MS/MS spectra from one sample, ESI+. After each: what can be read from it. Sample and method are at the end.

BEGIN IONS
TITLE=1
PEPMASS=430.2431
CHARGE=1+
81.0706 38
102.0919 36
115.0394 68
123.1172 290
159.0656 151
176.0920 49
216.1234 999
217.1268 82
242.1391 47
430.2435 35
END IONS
Likely COC(=O)CCC(=O)OCCN1C(C)(C)CC(OC(=O)CCC(=O)OC)CC1(C)C (C21H35NO8, [M+H]+). (p = 0.78). It comes off at 1.3 min.
Candidates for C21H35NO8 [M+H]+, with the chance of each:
COC(=O)CCC(=O)OCCN1C(C)(C)CC(OC(=O)CCC(=O)OC)CC1(C)C, p=0.78
other, p=0.22

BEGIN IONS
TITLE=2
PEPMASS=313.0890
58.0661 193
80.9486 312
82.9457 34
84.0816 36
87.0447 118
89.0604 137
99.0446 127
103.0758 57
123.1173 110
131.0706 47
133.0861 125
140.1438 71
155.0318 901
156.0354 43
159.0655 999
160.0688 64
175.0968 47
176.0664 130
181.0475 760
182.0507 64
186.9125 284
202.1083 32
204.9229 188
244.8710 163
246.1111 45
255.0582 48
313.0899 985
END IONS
Losses from the precursor: C5H8O4 to 181.0475. Fragments with one fitting formula: 99.0446 C5H7O2+, 89.0604 C4H9O2+, 87.0447 C4H7O2+, 58.0661 C3H8N+. It comes off at 1.3 min.

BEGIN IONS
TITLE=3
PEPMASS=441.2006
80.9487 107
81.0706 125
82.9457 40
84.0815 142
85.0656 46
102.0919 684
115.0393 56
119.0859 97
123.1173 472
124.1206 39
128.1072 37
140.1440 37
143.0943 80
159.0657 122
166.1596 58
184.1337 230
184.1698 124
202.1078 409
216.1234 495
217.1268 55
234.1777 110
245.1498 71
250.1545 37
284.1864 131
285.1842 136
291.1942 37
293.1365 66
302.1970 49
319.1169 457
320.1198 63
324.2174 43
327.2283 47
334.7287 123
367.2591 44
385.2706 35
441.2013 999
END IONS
Fragments with one fitting formula: 166.1596 C11H20N+, 140.1440 C9H18N+, 119.0859 C9H11+, 115.0393 C5H7O3+, 102.0919 C5H12NO+, 85.0656 C5H9O+, 84.0815 C5H10N+, 81.0706 C6H9+. Possible markers: 84.0815 (lysine or pipecolate immonium). It comes off at 1.3 min.

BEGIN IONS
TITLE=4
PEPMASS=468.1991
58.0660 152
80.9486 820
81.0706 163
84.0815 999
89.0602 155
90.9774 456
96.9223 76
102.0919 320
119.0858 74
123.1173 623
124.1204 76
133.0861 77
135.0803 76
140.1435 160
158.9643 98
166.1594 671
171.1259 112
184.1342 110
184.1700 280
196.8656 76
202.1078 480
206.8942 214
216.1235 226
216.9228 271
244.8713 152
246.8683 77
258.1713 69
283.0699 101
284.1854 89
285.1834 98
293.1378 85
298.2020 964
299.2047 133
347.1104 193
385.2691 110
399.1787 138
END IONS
Tentatively COC(=O)CCC(=O)OCCN1C(C)(C)CC(OC(=O)CCC(=O)OC)CC1(C)C (C21H35NO8, [M+K]+). Another ion of the same compound would help confirm this. (p = 0.62). It comes off at 1.3 min.

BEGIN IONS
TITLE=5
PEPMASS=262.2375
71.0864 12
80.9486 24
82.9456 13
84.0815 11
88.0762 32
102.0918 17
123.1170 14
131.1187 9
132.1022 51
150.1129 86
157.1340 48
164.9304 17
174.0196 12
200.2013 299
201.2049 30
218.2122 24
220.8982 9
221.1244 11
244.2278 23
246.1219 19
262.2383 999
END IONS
Ion C14H32NO3+, likely [M+H]+ of C14H31NO3; structure open. (p = 0.86). It comes off at 1.3 min.
Candidates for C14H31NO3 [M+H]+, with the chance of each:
2-[2-(2-hydroxyethoxy)ethyl-octylamino]ethanol, CCCCCCCCN(CCO)CCOCCO, p=0.13
other, p=0.87

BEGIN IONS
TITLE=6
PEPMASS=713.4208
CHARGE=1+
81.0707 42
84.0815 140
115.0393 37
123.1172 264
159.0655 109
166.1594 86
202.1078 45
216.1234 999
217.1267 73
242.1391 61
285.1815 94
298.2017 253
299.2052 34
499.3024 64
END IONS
Tentative composition C36H61N2O12+. (p = 0.67). It comes off at 1.3 min.

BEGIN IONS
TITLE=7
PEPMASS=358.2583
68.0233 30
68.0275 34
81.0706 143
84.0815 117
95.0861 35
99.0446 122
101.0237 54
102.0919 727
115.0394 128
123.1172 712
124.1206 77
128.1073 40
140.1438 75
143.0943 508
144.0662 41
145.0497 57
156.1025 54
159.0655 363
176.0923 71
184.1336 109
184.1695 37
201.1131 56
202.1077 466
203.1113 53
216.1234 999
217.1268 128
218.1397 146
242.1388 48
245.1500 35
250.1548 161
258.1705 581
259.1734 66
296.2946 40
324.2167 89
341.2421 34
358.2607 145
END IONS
Tentative formulas, best first: C19H36NO5+ (87% of fragment height). Under C19H36NO5+: main product ions: 258.1705 C13H24NO4+, 218.1397 C10H20NO4+, 216.1234 C10H18NO4+, 202.1077 C9H16NO4+, 159.0655 C7H11O4+, 102.0919 C5H12NO+. It comes off at 1.3 min.

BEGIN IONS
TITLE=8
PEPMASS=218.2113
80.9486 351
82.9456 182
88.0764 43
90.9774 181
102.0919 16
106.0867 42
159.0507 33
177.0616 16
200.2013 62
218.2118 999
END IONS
Losses from the precursor: H2O to 200.2013. Tentative composition C12H28NO2+. The call may need more than this one scan. It comes off at 1.3 min.

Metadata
Sample origin: Mus musculus
MS platform: Q Exactive Plus
Sample: treatment: imidacloprid; strain: Neuro-2a; material: cells
Dataset: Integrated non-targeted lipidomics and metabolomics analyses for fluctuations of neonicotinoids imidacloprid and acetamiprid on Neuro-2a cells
